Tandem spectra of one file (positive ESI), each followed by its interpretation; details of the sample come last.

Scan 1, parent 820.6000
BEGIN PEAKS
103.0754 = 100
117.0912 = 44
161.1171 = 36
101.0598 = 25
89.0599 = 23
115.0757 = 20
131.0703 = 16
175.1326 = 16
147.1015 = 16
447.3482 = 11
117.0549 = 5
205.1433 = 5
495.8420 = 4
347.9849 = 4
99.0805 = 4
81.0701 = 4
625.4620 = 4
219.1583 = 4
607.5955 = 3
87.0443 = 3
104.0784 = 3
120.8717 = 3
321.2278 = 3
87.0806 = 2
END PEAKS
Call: Tentative composition C40H86NO15+. Confidence 0.53. RT 586 s.
Possible structures for C40H82O15 [M+NH4]+ (probability): CC(CO)OCC(C)OCC(C)OCC(C)OCC(C)OCC(C)OCC(C)OCC(C)OCC(C)OCC(C)OCC(C)OCC(C)OCCOCCO (in silico) (0.10); not listed (0.90)
Fragment ions: 89.0599 C4H9O2+; 101.0598 C5H9O2+; 103.0754 C5H11O2+; 115.0757 C6H11O2+; 117.0549 C5H9O3+; 117.0912 C6H13O2+; 131.0703 C6H11O3+; 147.1015 C7H15O3+; 161.1171 C8H17O3+; 175.1326 C9H19O3+; 205.1433 C10H21O4+; 447.3482 C28H47O4+

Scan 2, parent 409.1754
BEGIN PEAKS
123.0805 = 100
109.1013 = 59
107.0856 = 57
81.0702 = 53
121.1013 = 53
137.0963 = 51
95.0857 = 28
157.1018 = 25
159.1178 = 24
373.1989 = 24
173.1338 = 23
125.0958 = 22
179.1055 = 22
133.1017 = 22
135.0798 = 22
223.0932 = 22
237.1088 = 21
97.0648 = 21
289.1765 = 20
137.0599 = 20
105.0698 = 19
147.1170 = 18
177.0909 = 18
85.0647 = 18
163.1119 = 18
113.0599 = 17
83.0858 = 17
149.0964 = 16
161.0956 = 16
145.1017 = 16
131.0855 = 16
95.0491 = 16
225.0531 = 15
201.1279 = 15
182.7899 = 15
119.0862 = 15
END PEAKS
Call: Neutral losses: HCl to 373.1989. Small ions: 163.1119 C11H15O+, 157.1018 C12H13+, 149.0964 C10H13O+, 147.1170 C11H15+, 145.1017 C11H13+, 137.0963 C9H13O+, 133.1017 C10H13+, 131.0855 C10H11+, 123.0805 C8H11O+, 121.1013 C9H13+, 119.0862 C9H11+, 113.0599 C6H9O2+, 109.1013 C8H13+, 107.0856 C8H11+, 105.0698 C8H9+, 97.0648 C6H9O+, 95.0857 C7H11+, 95.0491 C6H7O+, 85.0647 C5H9O+, 83.0858 C6H11+, 81.0702 C6H9+. Formula: undetermined. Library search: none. RT 575 s.

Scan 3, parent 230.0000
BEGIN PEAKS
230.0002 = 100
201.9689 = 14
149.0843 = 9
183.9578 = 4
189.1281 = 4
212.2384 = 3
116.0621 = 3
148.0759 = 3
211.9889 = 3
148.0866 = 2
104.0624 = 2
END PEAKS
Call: Neutral losses: H2O to 211.9889, C2H4 to 201.9689, C2H6O to 183.9578. Formula: undetermined. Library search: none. RT 575 s.

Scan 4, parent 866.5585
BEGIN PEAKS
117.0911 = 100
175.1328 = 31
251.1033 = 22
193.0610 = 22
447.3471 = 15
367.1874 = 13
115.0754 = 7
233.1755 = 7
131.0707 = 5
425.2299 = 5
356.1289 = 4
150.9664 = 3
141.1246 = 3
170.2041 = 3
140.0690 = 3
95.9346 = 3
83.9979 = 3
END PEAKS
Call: Small ions: 131.0707 C6H11O3+, 117.0911 C6H13O2+, 115.0754 C6H11O2+. Formula: undetermined. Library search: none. RT 594 s.

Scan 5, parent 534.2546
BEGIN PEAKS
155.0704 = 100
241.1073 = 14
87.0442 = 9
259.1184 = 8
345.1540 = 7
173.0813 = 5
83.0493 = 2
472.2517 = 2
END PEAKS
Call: Tentatively CC1CC(=O)OC(C)CC(=O)OC(C)CC(=O)OC(C)CC(=O)OC(C)CC(=O)OC(C)CC(=O)O1 (C24H36O12, [M+NH4]+). Confidence 0.61. RT 589 s.
Possible structures for C24H36O12 [M+NH4]+ (probability): CC1CC(=O)OC(C)CC(=O)OC(C)CC(=O)OC(C)CC(=O)OC(C)CC(=O)OC(C)CC(=O)O1 (0.61); CCC1OC(=O)C(CC)OC(=O)C(CC)OC(=O)C(CC)OC(=O)C(CC)OC(=O)C(CC)OC1=O (0.09); not listed (0.30)
Fragment ions: 87.0442 C4H7O2+; 155.0704 C8H11O3+; 173.0813 C8H13O4+; 241.1073 C12H17O5+; 259.1184 C12H19O6+; 345.1540 C16H25O8+ (C8H15NO4 lost)

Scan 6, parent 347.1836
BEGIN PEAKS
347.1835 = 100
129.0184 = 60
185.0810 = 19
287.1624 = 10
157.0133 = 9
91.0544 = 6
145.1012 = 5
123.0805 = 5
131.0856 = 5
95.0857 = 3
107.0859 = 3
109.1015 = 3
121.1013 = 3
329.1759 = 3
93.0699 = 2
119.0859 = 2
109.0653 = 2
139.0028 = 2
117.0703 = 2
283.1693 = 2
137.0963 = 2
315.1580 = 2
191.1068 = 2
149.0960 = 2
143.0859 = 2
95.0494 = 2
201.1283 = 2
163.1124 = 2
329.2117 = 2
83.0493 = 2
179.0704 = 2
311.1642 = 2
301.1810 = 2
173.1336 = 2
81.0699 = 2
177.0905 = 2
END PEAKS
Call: Tentative composition C18H28NaO5+. Confidence 0.63. RT 573 s.
Fragment ions: 91.0544 C7H7+; 93.0699 C7H9+; 95.0857 C7H11+; 107.0859 C8H11+; 109.1015 C8H13+; 119.0859 C9H11+; 121.1013 C9H13+; 123.0805 C8H11O+; 129.0184 C5H5O4+; 131.0856 C10H11+; 145.1012 C11H13+; 157.0133 C6H5O5+ (C12H23Na lost); 185.0810 C9H13O4+ (C9H15NaO lost); 287.1624 C16H24NaO3+ (C2H4O2 lost); 347.1835 precursor

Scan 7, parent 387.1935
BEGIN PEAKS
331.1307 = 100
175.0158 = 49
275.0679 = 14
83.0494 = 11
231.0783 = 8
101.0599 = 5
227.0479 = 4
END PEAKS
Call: Tentative composition C21H27N2O5+. Confidence 0.75. RT 574 s.
Fragment ions: 83.0494 C5H7O+; 101.0599 C5H9O2+; 331.1307 C17H19N2O5+ (C4H8 lost)

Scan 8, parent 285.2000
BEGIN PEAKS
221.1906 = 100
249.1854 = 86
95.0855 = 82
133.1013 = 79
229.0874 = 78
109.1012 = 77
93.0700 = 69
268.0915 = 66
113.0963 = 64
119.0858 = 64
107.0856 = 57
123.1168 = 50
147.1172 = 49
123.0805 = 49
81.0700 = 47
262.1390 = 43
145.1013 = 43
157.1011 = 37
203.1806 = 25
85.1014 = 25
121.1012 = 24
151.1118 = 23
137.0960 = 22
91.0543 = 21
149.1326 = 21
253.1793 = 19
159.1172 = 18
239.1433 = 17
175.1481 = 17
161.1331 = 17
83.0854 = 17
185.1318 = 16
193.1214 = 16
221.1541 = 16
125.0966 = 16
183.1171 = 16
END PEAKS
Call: Small ions: 151.1118 C10H15O+, 149.1326 C11H17+, 137.0960 C9H13O+, 125.0966 C8H13O+, 123.1168 C9H15+, 123.0805 C8H11O+, 121.1012 C9H13+, 113.0963 C7H13O+, 109.1012 C8H13+, 107.0856 C8H11+, 95.0855 C7H11+, 93.0700 C7H9+, 85.1014 C6H13+, 83.0854 C6H11+, 81.0700 C6H9+. Formula: undetermined. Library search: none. RT 574 s.

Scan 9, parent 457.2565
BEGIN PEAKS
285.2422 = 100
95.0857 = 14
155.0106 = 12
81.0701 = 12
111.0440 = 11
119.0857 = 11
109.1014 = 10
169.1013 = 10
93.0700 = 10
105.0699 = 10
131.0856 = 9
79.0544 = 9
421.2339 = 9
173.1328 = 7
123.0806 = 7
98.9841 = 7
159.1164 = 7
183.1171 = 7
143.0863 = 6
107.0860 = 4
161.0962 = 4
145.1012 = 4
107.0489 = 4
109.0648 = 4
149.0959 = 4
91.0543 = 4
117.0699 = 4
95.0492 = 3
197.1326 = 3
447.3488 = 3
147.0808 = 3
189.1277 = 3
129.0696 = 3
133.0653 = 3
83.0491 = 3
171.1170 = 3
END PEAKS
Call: Likely the lipid LPG 14:0 (C20H41O9P, [M+H]+). Confidence 0.82. RT 593 s.
Fragment ions: 79.0544 C6H7+; 81.0701 C6H9+; 93.0700 C7H9+; 95.0857 C7H11+; 98.9841 H4O4P+; 105.0699 C8H9+; 107.0860 C8H11+; 109.1014 C8H13+; 111.0440 C6H7O2+; 119.0857 C9H11+; 123.0806 C8H11O+; 131.0856 C10H11+; 143.0863 C11H11+; 145.1012 C11H13+; 155.0106 C3H8O5P+; 159.1164 C12H15+; 161.0962 C11H13O+; 169.1013 C13H13+; 173.1328 C13H17+; 183.1171 C14H15+; 285.2422 C17H33O3+ (C3H9O6P lost); 421.2339 C20H38O7P+ (2 H2O lost)

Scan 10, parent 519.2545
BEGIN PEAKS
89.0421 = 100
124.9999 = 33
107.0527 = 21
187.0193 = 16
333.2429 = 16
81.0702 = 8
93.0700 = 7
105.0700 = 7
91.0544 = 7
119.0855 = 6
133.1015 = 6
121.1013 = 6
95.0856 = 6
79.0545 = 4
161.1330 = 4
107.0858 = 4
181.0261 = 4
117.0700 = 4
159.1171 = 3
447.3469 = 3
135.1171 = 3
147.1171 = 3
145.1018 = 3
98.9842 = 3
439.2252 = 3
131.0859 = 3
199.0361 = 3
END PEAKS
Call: Tentative composition C25H44O7PS+. Confidence 0.70. RT 572 s.
Fragment ions: 79.0545 C6H7+; 81.0702 C6H9+; 89.0421 C4H9S+; 91.0544 C7H7+; 93.0700 C7H9+; 95.0856 C7H11+; 105.0700 C8H9+; 107.0527 C4H11OS+; 119.0855 C9H11+; 121.1013 C9H13+; 124.9999 C2H6O4P+; 133.1015 C10H13+; 161.1330 C12H17+; 187.0193 C4H12O4PS+; 333.2429 C21H33O3+ (C4H11O4PS lost)

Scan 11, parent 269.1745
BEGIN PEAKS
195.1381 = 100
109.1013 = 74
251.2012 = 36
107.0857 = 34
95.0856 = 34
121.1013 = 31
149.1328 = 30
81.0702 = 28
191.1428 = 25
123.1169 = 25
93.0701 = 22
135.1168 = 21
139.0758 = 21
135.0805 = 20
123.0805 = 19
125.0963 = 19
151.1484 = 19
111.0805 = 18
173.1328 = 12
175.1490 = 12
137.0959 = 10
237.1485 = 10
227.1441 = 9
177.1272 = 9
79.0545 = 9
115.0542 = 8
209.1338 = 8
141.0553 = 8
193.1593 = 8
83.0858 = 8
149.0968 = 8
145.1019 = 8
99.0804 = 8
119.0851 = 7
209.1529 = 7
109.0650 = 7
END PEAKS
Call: Ion C15H25O4+, likely [M+H]+ of C15H24O4; structure open. Confidence 0.87. RT 590 s.
Fragment ions: 79.0545 C6H7+ (C9H18O4 lost); 81.0702 C6H9+ (C9H16O4 lost); 83.0858 C6H11+ (C9H14O4 lost); 93.0701 C7H9+ (C8H16O4 lost); 95.0856 C7H11+ (C8H14O4 lost); 99.0804 C6H11O+ (C9H14O3 lost); 107.0857 C8H11+ (C7H14O4 lost); 109.0650 C7H9O+ (C8H16O3 lost); 109.1013 C8H13+ (C7H12O4 lost); 111.0805 C7H11O+ (C8H14O3 lost); 115.0542 C9H7+ (C6H18O4 lost); 119.0851 C9H11+ (C6H14O4 lost); 121.1013 C9H13+ (C6H12O4 lost); 123.0805 C8H11O+ (C7H14O3 lost); 123.1169 C9H15+ (C6H10O4 lost); 125.0963 C8H13O+ (C7H12O3 lost); 135.0805 C9H11O+ (C6H14O3 lost); 135.1168 C10H15+ (C5H10O4 lost); 137.0959 C9H13O+ (C6H12O3 lost); 139.0758 C8H11O2+ (C7H14O2 lost); 141.0553 C7H9O3+ (C8H16O lost); 145.1019 C11H13+ (C4H12O4 lost); 149.0968 C10H13O+ (C5H12O3 lost); 149.1328 C11H17+ (C4H8O4 lost); 151.1484 C11H19+ (C4H6O4 lost); 173.1328 C13H17+ (C2H8O4 lost); 175.1490 C13H19+ (C2H6O4 lost); 177.1272 C12H17O+ (C3H8O3 lost); 191.1428 C13H19O+ (C2H6O3 lost); 193.1593 C13H21O+ (C2H4O3 lost); 195.1381 C12H19O2+ (C3H6O2 lost); 209.1529 C13H21O2+ (C2H4O2 lost); 237.1485 C14H21O3+ (CH4O lost)

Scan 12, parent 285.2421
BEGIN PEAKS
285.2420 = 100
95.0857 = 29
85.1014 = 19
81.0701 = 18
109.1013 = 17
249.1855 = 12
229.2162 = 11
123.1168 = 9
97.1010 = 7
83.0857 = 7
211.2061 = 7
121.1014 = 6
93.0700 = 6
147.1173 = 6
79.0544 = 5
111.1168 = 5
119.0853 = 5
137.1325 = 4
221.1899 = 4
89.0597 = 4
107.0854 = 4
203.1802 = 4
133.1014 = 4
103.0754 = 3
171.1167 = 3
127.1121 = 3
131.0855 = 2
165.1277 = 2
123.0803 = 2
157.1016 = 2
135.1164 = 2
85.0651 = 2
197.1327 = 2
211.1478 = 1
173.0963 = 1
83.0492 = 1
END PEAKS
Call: Tentatively the lipid MG 14:0 (C17H34O4, [M+H-H2O]+). Confidence 0.66. RT 583 s.
Fragment ions: 79.0544 C6H7+; 81.0701 C6H9+; 83.0492 C5H7O+; 83.0857 C6H11+; 85.0651 C5H9O+; 85.1014 C6H13+; 93.0700 C7H9+ (C10H24O3 lost); 95.0857 C7H11+ (C10H22O3 lost); 97.1010 C7H13+ (C10H20O3 lost); 103.0754 C5H11O2+ (C12H22O lost); 107.0854 C8H11+ (C9H22O3 lost); 109.1013 C8H13+ (C9H20O3 lost); 111.1168 C8H15+ (C9H18O3 lost); 119.0853 C9H11+ (C8H22O3 lost); 121.1014 C9H13+ (C8H20O3 lost); 123.0803 C8H11O+ (C9H22O2 lost); 123.1168 C9H15+ (C8H18O3 lost); 127.1121 C8H15O+ (C9H18O2 lost); 131.0855 C10H11+ (C7H22O3 lost); 133.1014 C10H13+ (C7H20O3 lost); 135.1164 C10H15+ (C7H18O3 lost); 137.1325 C10H17+ (C7H16O3 lost); 147.1173 C11H15+ (C6H18O3 lost); 203.1802 C15H23+ (C2H10O3 lost); 211.2061 C14H27O+ (C3H6O2 lost); 221.1899 C15H25O+ (C2H8O2 lost); 229.2162 C14H29O2+ (C3H4O lost); 285.2420 precursor

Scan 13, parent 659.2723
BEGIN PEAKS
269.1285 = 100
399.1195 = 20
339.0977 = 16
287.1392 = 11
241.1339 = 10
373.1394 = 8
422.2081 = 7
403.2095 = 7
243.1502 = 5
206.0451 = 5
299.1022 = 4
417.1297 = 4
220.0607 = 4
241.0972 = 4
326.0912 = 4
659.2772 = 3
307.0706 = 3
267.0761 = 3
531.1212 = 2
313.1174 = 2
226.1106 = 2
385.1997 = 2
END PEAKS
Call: Ion C35H39N4O9+, likely [M+H]+ of C35H38N4O9; structure open. Confidence 0.87. RT 571 s.
Fragment ions: 206.0451 C10H8NO4+; 241.1339 C15H17N2O+; 243.1502 C15H19N2O+; 269.1285 C16H17N2O2+; 287.1392 C16H19N2O3+; 299.1022 C16H15N2O4+; 339.0977 C18H15N2O5+; 373.1394 C19H21N2O6+; 399.1195 C20H19N2O7+; 422.2081 C24H28N3O4+; 659.2772 precursor

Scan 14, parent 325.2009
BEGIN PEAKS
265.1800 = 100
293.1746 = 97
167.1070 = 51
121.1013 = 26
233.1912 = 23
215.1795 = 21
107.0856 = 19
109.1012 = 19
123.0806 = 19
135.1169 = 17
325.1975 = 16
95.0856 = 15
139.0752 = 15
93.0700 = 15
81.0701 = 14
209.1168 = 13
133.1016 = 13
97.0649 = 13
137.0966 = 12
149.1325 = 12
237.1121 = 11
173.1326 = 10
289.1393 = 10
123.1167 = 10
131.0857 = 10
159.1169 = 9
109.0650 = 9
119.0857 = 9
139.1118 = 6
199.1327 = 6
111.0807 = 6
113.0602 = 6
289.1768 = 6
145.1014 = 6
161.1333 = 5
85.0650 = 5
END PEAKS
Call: Ion C18H29O5+, likely [M+H]+ of C18H28O5; structure open. Confidence 0.86. RT 573 s.
Fragment ions: 81.0701 C6H9+; 85.0650 C5H9O+; 93.0700 C7H9+; 95.0856 C7H11+; 97.0649 C6H9O+; 107.0856 C8H11+; 109.0650 C7H9O+; 109.1012 C8H13+; 111.0807 C7H11O+; 113.0602 C6H9O2+; 119.0857 C9H11+; 121.1013 C9H13+; 123.0806 C8H11O+; 123.1167 C9H15+; 131.0857 C10H11+ (C8H18O5 lost); 133.1016 C10H13+ (C8H16O5 lost); 135.1169 C10H15+ (C8H14O5 lost); 137.0966 C9H13O+ (C9H16O4 lost); 139.0752 C8H11O2+ (C10H18O3 lost); 139.1118 C9H15O+ (C9H14O4 lost); 145.1014 C11H13+ (C7H16O5 lost); 149.1325 C11H17+ (C7H12O5 lost); 159.1169 C12H15+ (C6H14O5 lost); 161.1333 C12H17+ (C6H12O5 lost); 167.1070 C10H15O2+ (C8H14O3 lost); 173.1326 C13H17+ (C5H12O5 lost); 199.1327 C11H19O3+ (C7H10O2 lost); 209.1168 C12H17O3+ (C6H12O2 lost); 215.1795 C16H23+ (C2H6O5 lost); 233.1912 C16H25O+ (C2H4O4 lost); 237.1121 C13H17O4+ (C5H12O lost); 265.1800 C16H25O3+ (C2H4O2 lost); 293.1746 C17H25O4+ (CH4O lost); 325.1975 precursor

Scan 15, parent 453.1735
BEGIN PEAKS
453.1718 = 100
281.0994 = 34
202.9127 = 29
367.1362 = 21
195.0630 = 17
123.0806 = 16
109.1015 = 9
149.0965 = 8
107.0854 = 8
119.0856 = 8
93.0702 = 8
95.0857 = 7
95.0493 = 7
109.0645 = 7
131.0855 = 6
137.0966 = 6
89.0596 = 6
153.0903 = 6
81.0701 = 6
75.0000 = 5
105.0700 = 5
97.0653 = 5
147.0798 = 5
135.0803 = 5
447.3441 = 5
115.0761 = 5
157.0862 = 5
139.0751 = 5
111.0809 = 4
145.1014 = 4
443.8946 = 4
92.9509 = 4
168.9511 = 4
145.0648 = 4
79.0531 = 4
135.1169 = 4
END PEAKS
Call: Tentative composition C20H30NaO10+. Confidence 0.67. RT 580 s.
Fragment ions: 81.0701 C6H9+; 89.0596 C4H9O2+; 93.0702 C7H9+; 95.0493 C6H7O+; 95.0857 C7H11+; 97.0653 C6H9O+; 105.0700 C8H9+; 107.0854 C8H11+; 109.0645 C7H9O+; 109.1015 C8H13+; 111.0809 C7H11O+; 115.0761 C6H11O2+; 119.0856 C9H11+; 123.0806 C8H11O+; 131.0855 C10H11+; 135.0803 C9H11O+; 135.1169 C10H15+; 137.0966 C9H13O+; 139.0751 C8H11O2+; 145.0648 C10H9O+; 145.1014 C11H13+; 147.0798 C10H11O+; 149.0965 C10H13O+; 153.0903 C9H13O2+; 157.0862 C8H13O3+; 195.0630 C8H12NaO4+; 281.0994 C12H18NaO6+ (C8H12O4 lost); 367.1362 C16H24NaO8+ (C4H6O2 lost); 453.1718 precursor

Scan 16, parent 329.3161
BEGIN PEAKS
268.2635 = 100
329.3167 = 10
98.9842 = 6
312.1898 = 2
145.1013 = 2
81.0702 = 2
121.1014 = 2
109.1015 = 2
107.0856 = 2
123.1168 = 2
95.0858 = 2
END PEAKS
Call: [M+H]+ of C19H40N2O2; a weak lead is N,N-dimethyl-3-(tetradecanoylamino)propan-1-amine oxide, CCCCCCCCCCCCCC(=O)NCCC[N+](C)(C)[O-] or something close to it. Confidence 0.70. RT 584 s.
Possible structures for C19H40N2O2 [M+H]+ (probability): N,N-dimethyl-3-(tetradecanoylamino)propan-1-amine oxide, CCCCCCCCCCCCCC(=O)NCCC[N+](C)(C)[O-] (0.70); not listed (0.30)
Fragment ions: 268.2635 C17H34NO+ (C2H7NO lost); 329.3167 precursor

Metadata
Organism or sample type: Pseudo-nitzschia delicatissima
MS platform: Q-Exactive
Preparation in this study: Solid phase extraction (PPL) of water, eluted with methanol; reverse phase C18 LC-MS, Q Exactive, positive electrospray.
Run details: material: culture dissolved organic matter; extract: filtered (DOM)
Data set: Pseudonitzschia Metabolomes
Repository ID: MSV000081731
